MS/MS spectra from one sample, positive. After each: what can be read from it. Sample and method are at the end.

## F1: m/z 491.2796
strong (>30%): 491.282 [precursor] 103.076 [C5H11O2+]
medium (5-30%): 89.060 [C4H9O2+] 147.102 [C7H15O3+] 133.086
weak (<5%): 451.251 177.112 [C8H17O4+] 407.224 [C17H36NaO9+ (C5H8O lost)] 104.079 87.044 [C4H7O2+] 433.239 [C19H38NaO9+ (C3H6O lost)] 141.052 [C5H10NaO3+] 185.078 [C7H14NaO4+] 134.089
Interpretation: Tentative composition C22H44NaO10+. tR 3.9 min.

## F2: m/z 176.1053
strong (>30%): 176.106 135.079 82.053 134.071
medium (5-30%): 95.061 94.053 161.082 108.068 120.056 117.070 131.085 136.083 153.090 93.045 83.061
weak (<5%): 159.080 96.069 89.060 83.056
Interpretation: Low-mass fragments fit 83.061 C4H7N2+. tR 3.9 min.

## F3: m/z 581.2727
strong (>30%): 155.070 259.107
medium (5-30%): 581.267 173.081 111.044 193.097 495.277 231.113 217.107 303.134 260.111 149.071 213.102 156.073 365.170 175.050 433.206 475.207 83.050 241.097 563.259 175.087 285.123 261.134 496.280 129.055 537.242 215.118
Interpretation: Precursor loses C3H2O3 to 495.277. tR 3.9 min.

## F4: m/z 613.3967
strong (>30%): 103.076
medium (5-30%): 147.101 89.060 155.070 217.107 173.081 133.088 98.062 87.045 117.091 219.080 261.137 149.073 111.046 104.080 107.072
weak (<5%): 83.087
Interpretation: Low-mass fragments fit 111.046 C6H7O2+, 98.062 C5H8NO+, 89.060 C4H9O2+, 87.045 C4H7O2+. Possible markers: 89.060 (polyethylene glycol unit). tR 3.9 min.

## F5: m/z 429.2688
strong (>30%): 103.076 [C5H11O2+] 89.060 [C4H9O2+] 133.086
medium (5-30%): 147.101 [C7H15O3+] 177.112 [C8H17O4+] 87.045 [C4H7O2+] 104.079
weak (<5%): 90.063
Interpretation: [M+H]+ of C19H40O10, probably nonaethylene glycol monomethyl ether, COCCOCCOCCOCCOCCOCCOCCOCCOCCO. Likely class: Organooxygen compounds. tR 3.9 min.
Possible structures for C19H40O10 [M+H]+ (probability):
  nonaethylene glycol monomethyl ether, COCCOCCOCCOCCOCCOCCOCCOCCOCCO (0.76)
  none of these (0.24)

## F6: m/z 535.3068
strong (>30%): 535.308 [precursor]
medium (5-30%): 103.076 [C5H11O2+] 89.060 [C4H9O2+]
weak (<5%): 133.086 147.103 [C7H15O3+] 477.267 257.136 [C11H22NaO5+] 177.112 [C8H17O4+] 155.071 271.151 185.078 [C7H14NaO4+] 345.195 495.285 111.043 104.080 433.247 [C21H37O9+] 449.242 87.045 [C4H7O2+] 213.112 [C11H17O4+] 169.085 273.134 199.096 141.054 478.280 229.107 170.092
Interpretation: Tentative composition C24H48NaO11+. tR 3.9 min.

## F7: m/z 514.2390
strong (>30%): 219.076 [C11H11N2O3+] 217.107 [C10H17O5+] 155.070 173.081 [C8H13O4+] 268.083 [C12H14NO6+] 281.113 [C13H17N2O5+]
medium (5-30%): 497.212 [C23H33N2O10+ (NH3 lost)] 107.070 [C4H11O3+] 111.044 [C6H7O2+] 261.133 [C12H21O6+] 220.079 89.060 [C4H9O2+] 325.139 [C15H21N2O6+] 218.110 498.216 323.170 [C14H27O8+] 282.116 391.149 435.175 [C21H27N2O8+ (C2H9NO2 lost)] 156.073 263.102 [C13H15N2O4+]
weak (<5%): 199.096 [C10H15O4+] 129.055 [C6H9O3+] 174.084
Interpretation: Tentative composition C23H36N3O10+. tR 3.9 min.

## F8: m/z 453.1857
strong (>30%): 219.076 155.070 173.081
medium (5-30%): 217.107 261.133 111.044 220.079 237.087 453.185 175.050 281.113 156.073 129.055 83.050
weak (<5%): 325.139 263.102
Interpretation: Candidate ion formulas, none certain: C25H29N2O4S+ (score 0.29, explains 100%). tR 4.0 min.

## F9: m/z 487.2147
strong (>30%): 487.214 [precursor] 103.076 [C5H11O2+]
medium (5-30%): 147.101 [C7H15O3+] 89.060 [C4H9O2+] 133.086
weak (<5%): 87.045 [C4H7O2+] 177.112 [C8H17O4+] 104.079 117.091 [C6H13O2+]
Interpretation: Likely formula C21H36O11 ([M+Na]+, ion C21H36NaO11+). Another ion of the same compound would help confirm this. tR 4.0 min.

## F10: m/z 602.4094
strong (>30%): 103.076 [C5H11O2+] 602.411 [precursor] 147.101 [C7H15O3+]
medium (5-30%): 89.060 [C4H9O2+] 219.076 217.111 87.045 [C4H7O2+] 133.088 155.072 107.071 [C4H11O3+] 497.212 173.083 281.118 [C18H17O3+] 117.093 [C6H13O2+] 104.080 129.093 [C7H13O2+]
weak (<5%): 111.045 [C6H7O2+] 498.225 261.135 [C12H21O6+]
Interpretation: Tentative composition C28H60NO12+. tR 4.0 min.

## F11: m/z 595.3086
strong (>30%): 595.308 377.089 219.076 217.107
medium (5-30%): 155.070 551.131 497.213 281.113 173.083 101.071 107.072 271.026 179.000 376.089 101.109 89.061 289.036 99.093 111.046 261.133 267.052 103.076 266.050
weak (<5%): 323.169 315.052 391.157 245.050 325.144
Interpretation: The ion is C26H52KO12+. Another ion of the same compound would help confirm this. tR 4.0 min.

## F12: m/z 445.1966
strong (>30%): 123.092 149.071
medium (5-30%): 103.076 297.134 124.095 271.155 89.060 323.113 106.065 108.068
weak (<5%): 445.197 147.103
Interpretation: Candidate ion formulas, none certain: C23H29N2O7+ (score 0.13, explains 91%). Low-mass fragments fit 106.065 C7H8N+, 89.060 C4H9O2+. tR 4.0 min.

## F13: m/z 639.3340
strong (>30%): 639.334 [precursor]
weak (<5%): 144.113 103.076 [C5H11O2+] 155.070 219.080 217.107 [C10H17O5+] 173.083 142.099 89.061 [C4H9O2+] 377.096 85.077 144.078
Interpretation: The ion is C28H56KO13+. Likely class: Organooxygen compounds. Another ion of the same compound would help confirm this. tR 4.0 min.

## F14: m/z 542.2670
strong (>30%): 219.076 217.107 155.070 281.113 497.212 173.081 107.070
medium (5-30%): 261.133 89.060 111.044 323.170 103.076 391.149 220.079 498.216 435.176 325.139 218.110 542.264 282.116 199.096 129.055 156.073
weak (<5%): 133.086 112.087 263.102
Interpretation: Precursor loses C2H7N to 497.212. Low-mass fragments fit 107.070 C4H11O3+, 89.060 C4H9O2+. Possible markers: 89.060 (polyethylene glycol unit). tR 4.0 min.

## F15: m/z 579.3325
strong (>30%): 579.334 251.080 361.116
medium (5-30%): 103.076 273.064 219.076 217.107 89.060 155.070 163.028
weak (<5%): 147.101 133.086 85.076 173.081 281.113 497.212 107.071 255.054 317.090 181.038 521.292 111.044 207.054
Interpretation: Tentative composition C26H52NaO12+. tR 4.0 min.

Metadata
Organism: Homo sapiens
Instrument: Q Exactive
Study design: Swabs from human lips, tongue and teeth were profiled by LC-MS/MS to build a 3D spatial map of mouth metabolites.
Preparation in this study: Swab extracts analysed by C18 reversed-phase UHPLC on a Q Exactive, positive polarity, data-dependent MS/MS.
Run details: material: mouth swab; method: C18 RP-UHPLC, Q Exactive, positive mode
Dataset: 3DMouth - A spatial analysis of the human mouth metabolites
